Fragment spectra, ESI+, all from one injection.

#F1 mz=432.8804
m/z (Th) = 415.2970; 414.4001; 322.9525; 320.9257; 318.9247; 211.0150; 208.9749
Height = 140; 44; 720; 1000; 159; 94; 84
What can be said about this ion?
Likely inorganic or metal-containing ion. This scan alone may not settle the call. (p = 0.74). It comes off at 80.2 min.

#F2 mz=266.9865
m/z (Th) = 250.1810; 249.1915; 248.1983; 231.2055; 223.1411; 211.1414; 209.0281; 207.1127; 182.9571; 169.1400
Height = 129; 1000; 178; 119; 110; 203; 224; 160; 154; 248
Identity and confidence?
Likely inorganic or metal-containing ion. This scan alone may not settle the call. (p = 0.78). It comes off at 80.3 min.

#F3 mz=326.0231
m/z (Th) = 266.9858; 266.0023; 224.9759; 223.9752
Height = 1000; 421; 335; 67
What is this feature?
Likely inorganic or metal-containing ion. (p = 0.80). It comes off at 80.3 min.

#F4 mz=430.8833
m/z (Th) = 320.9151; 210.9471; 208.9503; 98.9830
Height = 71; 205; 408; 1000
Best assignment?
Likely inorganic or metal-containing ion. (p = 0.80). It comes off at 80.4 min.

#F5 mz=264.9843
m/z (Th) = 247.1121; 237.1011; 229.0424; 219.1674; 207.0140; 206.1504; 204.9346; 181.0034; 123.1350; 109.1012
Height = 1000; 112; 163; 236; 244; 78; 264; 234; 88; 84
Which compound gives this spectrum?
Likely inorganic or metal-containing ion. This scan alone may not settle the call. (p = 0.78). It comes off at 80.5 min.

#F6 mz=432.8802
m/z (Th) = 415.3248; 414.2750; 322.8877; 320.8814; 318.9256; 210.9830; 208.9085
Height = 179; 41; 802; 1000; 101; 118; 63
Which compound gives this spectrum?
Likely inorganic or metal-containing ion. (p = 0.80). It comes off at 81.2 min.

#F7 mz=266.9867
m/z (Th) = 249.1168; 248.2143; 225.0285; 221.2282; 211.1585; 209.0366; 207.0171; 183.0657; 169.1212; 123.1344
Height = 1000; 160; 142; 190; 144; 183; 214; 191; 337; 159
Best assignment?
Likely inorganic or metal-containing ion. This scan alone may not settle the call. (p = 0.78). It comes off at 81.3 min.

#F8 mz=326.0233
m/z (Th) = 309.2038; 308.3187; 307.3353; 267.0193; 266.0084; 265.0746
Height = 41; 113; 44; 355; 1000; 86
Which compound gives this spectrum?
Likely inorganic or metal-containing ion. This scan alone may not settle the call. (p = 0.78). It comes off at 81.4 min.

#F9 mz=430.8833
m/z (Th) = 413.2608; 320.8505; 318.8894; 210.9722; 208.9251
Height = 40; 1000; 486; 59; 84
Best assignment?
Likely inorganic or metal-containing ion. This scan alone may not settle the call. (p = 0.71). It comes off at 81.5 min.

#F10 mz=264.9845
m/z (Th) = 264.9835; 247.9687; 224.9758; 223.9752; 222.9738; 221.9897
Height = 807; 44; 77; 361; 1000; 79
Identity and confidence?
Likely inorganic or metal-containing ion. (p = 0.80). It comes off at 81.5 min.

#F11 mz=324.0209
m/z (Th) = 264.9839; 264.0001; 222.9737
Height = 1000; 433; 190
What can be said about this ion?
Mass differences fit C2H4O2 to 264.0001. Tentative formulas, best first: C10H14NO7S2+, score 0.28. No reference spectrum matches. It comes off at 81.5 min.

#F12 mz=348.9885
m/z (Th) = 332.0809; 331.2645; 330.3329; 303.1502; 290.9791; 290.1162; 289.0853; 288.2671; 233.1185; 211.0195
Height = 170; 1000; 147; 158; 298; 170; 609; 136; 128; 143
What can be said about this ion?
Likely inorganic or metal-containing ion. This scan alone may not settle the call. (p = 0.78). It comes off at 82.0 min.

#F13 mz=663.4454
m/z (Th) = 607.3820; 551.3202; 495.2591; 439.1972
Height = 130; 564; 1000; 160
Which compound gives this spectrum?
Mass differences fit C4H8 to 607.3820. Tentative formulas, best first: C38H63O9+, score 0.55. Top candidate: [M+H]+ of C38H62O9. Under C38H63O9+: assigned ions: 607.3820 C34H55O9+, 551.3202 C30H47O9+, 495.2591 C26H39O9+, 439.1972 C22H31O9+. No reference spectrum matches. It comes off at 82.1 min.

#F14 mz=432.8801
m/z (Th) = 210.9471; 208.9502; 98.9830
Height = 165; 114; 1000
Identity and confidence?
Likely inorganic or metal-containing ion. (p = 0.80). It comes off at 82.2 min.

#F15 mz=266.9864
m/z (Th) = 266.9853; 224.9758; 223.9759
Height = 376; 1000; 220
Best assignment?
Likely inorganic or metal-containing ion. (p = 0.80). It comes off at 82.3 min.

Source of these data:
Organism or sample type: Homo sapiens
Mass spectrometer: LTQ Orbitrap Velos
Sample: time: 24 h; extract: MPLEx chloroform/methanol, organic phase (lipids); material: cultured lung cells, lipid extract; method: lipidomics LC-MS/MS, positive mode, C18 column, LTQ Orbitrap Velos; treatment: mock infection; strain: Calu-3
Data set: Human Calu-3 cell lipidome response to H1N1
Tags: omics, lipidomics, H7N9
MassIVE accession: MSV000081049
